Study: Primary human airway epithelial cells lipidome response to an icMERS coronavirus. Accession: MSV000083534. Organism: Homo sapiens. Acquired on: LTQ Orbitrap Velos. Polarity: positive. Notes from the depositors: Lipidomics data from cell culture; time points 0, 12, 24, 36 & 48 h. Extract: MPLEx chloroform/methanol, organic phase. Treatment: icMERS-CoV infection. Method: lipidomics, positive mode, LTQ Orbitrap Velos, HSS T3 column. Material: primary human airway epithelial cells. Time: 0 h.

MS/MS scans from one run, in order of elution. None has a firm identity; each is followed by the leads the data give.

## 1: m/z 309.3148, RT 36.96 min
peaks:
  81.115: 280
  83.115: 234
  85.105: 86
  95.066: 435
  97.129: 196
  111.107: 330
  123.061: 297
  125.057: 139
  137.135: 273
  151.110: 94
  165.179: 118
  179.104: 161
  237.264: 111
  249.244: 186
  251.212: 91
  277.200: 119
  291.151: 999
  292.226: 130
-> Ion formula C21H41O+; adduct and structure open. This scan alone may not settle the call. Some main peaks are unassigned, so the spectrum may be mixed.

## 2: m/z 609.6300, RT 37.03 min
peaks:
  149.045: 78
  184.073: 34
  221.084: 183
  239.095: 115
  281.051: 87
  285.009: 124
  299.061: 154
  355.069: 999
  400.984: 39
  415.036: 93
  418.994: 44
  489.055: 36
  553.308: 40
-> Likely siloxane background ion. Confidence 0.95.

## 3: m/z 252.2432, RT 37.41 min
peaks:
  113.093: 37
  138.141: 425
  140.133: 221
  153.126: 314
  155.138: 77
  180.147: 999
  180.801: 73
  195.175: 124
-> Ion formula C15H30N3+; adduct and structure open. This scan alone may not settle the call. Some main peaks are unassigned, so the spectrum may be mixed.

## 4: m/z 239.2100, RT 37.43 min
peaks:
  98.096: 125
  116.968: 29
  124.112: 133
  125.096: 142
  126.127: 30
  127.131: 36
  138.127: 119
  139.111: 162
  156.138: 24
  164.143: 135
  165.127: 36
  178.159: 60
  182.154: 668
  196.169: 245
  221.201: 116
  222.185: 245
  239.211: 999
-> Ion C14H27N2O+, likely [M+H]+ of C14H26N2O; structure open. Confidence 0.72.
Annotated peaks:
239.211 precursor
222.185 C14H24NO+ (loss of NH3)
221.201 C14H25N2+ (loss of H2O)
196.169 C12H22NO+ (loss of C2H5N)
182.154 C11H20NO+ (loss of C3H7N)
178.159 C12H20N+ (loss of C2H7NO)
165.127 C11H17O+ (loss of C3H10N2)
164.143 C11H18N+ (loss of C3H9NO)
139.111 C9H15O+ (loss of C5H12N2)
138.127 C9H16N+ (loss of C5H11NO)
126.127 C8H16N+ (loss of C6H11NO)
125.096 C8H13O+ (loss of C6H14N2)
124.112 C8H14N+ (loss of C6H13NO)
98.096 C6H12N+ (loss of C8H15NO)

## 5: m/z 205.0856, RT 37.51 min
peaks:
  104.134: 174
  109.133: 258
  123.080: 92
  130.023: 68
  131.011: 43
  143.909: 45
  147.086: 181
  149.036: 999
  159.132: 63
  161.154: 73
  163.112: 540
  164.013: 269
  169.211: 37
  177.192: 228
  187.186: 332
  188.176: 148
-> Fragments with one fitting formula: 123.080 C8H11O+. Formula: undetermined. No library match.

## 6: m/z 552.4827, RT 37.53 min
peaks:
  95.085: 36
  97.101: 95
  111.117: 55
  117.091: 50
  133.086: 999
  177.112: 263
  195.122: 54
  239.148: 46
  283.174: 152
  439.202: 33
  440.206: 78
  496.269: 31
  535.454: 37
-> [M+NH4]+ of C30H62O7; a weak lead is CCCCCCCCCCCCCCCCCCOCCOCCOCCOCCOCCOCCO or something close to it. Confidence 0.55.
Ranked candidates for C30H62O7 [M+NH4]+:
55% CCCCCCCCCCCCCCCCCCOCCOCCOCCOCCOCCOCCO
45% none of these
Annotated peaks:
283.174 C12H27O7+
239.148 C10H23O6+
195.122 C8H19O5+
117.091 C6H13O2+
111.117 C8H15+
97.101 C7H13+

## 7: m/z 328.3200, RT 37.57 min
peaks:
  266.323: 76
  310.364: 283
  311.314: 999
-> Ion formula probably C20H42NO2+. Some main peaks are unassigned, so the spectrum may be mixed.

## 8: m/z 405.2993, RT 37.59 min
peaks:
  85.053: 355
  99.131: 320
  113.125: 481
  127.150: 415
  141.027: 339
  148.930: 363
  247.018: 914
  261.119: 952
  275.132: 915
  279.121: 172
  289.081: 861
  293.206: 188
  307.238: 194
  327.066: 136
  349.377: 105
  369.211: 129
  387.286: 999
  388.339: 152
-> Ion formula probably C25H41O4+. This scan alone may not settle the call. Some main peaks are unassigned, so the spectrum may be mixed.

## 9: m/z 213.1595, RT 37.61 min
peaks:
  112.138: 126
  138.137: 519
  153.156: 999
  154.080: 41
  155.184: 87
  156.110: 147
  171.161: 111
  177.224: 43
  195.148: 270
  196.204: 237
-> Ion formula probably C11H21N2O2+. Some main peaks are unassigned, so the spectrum may be mixed.

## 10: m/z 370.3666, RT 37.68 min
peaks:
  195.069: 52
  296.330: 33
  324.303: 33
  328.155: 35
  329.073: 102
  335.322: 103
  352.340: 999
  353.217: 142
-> Ion formula C23H48NO2+; adduct and structure open. This scan alone may not settle the call. Some main peaks are unassigned, so the spectrum may be mixed.

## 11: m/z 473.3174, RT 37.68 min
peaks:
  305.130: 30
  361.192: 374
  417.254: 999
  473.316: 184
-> Ion C29H46O3P+, likely [M+H]+ of C29H45O3P; structure open. Confidence 0.70.
Ranked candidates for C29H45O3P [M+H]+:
30% CC(C)(C)c1ccc(OP(C)(=O)Oc2ccc(C(C)(C)C)cc2C(C)(C)C)c(C(C)(C)C)c1
11% bis(2,4-ditert-butylphenyl) methyl phosphite, COP(Oc1ccc(C(C)(C)C)cc1C(C)(C)C)Oc1ccc(C(C)(C)C)cc1C(C)(C)C
4% Cc1cc(C(C)(C)C)c(OP(O)Oc2ccc(C(C)(C)C)cc2C(C)(C)C)c(C(C)(C)C)c1
3% Cc1cc(C(C)(C)C)cc(C(C)(C)C)c1OP(O)Oc1ccc(C(C)(C)C)cc1C(C)(C)C
52% none of these
Annotated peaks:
473.316 precursor
417.254 C25H38O3P+ (loss of C4H8)
361.192 C21H30O3P+ (loss of C8H16)

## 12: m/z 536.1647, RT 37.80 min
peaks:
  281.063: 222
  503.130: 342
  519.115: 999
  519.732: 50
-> Likely siloxane background ion. This scan alone may not settle the call. Confidence 0.93.

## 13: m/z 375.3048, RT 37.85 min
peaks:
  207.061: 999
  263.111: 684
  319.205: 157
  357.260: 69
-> Ion formula probably C28H39+. This scan alone may not settle the call. Some main peaks are unassigned, so the spectrum may be mixed.

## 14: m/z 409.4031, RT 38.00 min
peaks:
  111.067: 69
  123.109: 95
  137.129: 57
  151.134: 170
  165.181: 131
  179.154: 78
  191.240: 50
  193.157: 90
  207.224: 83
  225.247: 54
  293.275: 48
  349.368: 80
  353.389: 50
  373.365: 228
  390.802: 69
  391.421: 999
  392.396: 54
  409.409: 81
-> Ion formula C27H53O2+; adduct and structure open. This scan alone may not settle the call. Some main peaks are unassigned, so the spectrum may be mixed.

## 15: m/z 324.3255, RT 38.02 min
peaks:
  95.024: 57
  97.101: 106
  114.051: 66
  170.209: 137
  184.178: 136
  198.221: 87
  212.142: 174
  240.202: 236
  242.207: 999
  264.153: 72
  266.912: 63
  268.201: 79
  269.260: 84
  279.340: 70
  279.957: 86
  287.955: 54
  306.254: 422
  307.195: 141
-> Fragments with one fitting formula: 97.101 C7H13+, 95.024 C4H3N2O+. Formula: undetermined. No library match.

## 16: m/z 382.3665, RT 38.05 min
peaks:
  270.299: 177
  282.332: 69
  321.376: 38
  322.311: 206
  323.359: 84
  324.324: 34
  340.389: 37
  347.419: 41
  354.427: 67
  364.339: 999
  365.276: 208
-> Ion formula C24H48NO2+; adduct and structure open. This scan alone may not settle the call. Some main peaks are unassigned, so the spectrum may be mixed.

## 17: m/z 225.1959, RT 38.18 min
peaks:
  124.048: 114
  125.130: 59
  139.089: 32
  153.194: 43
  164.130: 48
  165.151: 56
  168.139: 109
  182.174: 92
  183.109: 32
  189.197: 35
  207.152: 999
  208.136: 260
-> Ion formula C13H25N2O+; adduct and structure open. This scan alone may not settle the call. Some main peaks are unassigned, so the spectrum may be mixed.

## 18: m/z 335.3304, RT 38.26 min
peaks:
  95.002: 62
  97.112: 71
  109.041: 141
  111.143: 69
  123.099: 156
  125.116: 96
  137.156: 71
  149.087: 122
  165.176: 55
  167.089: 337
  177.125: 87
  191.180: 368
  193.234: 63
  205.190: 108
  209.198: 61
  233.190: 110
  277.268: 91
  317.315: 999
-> Ion formula probably C23H43O+.

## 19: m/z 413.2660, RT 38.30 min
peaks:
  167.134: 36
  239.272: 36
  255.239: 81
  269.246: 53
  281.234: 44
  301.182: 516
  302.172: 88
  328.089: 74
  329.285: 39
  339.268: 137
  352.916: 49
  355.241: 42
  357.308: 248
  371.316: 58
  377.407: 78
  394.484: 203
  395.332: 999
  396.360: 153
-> Ion formula probably C24H38NaO4+.

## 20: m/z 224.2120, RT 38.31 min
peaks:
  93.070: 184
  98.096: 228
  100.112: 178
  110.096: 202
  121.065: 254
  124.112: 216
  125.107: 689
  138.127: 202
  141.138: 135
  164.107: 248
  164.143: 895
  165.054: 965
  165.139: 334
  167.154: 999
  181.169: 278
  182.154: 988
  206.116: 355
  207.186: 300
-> Ion formula probably C13H26N3+. This spectrum alone may not be enough to confirm it. Confidence 0.79.
Annotated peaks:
207.186 C13H23N2+ (loss of NH3)
181.169 C11H21N2+ (loss of C2H5N)
167.154 C10H19N2+ (loss of C3H7N)
165.139 C10H17N2+ (loss of C3H9N)
164.143 C11H18N+ (loss of C2H8N2)
141.138 C8H17N2+ (loss of C5H9N)
138.127 C9H16N+ (loss of C4H10N2)
125.107 C7H13N2+ (loss of C6H13N)
124.112 C8H14N+ (loss of C5H12N2)
110.096 C7H12N+ (loss of C6H14N2)
100.112 C6H14N+ (loss of C7H12N2)
98.096 C6H12N+ (loss of C7H14N2)
93.070 C7H9+ (loss of C6H17N3)

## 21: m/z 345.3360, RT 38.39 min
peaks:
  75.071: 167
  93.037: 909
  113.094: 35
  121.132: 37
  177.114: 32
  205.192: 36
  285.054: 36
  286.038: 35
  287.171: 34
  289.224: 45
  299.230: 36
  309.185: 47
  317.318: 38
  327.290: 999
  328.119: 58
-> Ion formula probably C21H45O3+. Some main peaks are unassigned, so the spectrum may be mixed.

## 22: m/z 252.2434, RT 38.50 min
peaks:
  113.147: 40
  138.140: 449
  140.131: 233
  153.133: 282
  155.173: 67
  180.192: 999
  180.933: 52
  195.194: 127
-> Ion formula C15H30N3+; adduct and structure open. This scan alone may not settle the call. Some main peaks are unassigned, so the spectrum may be mixed.

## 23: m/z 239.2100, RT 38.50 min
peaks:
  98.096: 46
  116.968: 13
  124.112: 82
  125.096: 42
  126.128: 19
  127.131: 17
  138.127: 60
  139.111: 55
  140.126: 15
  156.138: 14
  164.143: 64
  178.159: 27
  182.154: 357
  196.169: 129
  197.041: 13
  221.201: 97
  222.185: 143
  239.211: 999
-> Ion C14H27N2O+, likely [M+H]+ of C14H26N2O; structure open. Confidence 0.72.
Annotated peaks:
239.211 precursor
222.185 C14H24NO+ (loss of NH3)
221.201 C14H25N2+ (loss of H2O)
196.169 C12H22NO+ (loss of C2H5N)
182.154 C11H20NO+ (loss of C3H7N)
178.159 C12H20N+ (loss of C2H7NO)
164.143 C11H18N+ (loss of C3H9NO)
139.111 C9H15O+ (loss of C5H12N2)
138.127 C9H16N+ (loss of C5H11NO)
126.128 C8H16N+ (loss of C6H11NO)
125.096 C8H13O+ (loss of C6H14N2)
124.112 C8H14N+ (loss of C6H13NO)
98.096 C6H12N+ (loss of C8H15NO)

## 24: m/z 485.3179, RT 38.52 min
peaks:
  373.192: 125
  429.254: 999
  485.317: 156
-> Ion formula probably C30H46O3P+. Class: Benzene and substituted derivatives. Confidence 0.60.
Annotated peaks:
485.317 precursor
429.254 C26H38O3P+ (loss of C4H8)
373.192 C22H30O3P+ (loss of C8H16)

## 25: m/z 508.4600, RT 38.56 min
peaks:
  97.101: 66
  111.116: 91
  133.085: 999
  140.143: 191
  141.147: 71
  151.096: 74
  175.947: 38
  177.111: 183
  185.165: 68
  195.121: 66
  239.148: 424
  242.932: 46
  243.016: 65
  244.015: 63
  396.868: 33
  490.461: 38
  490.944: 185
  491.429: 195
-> Fragments with one fitting formula: 140.143 C9H18N+, 111.116 C8H15+, 97.101 C7H13+. Formula: undetermined. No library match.
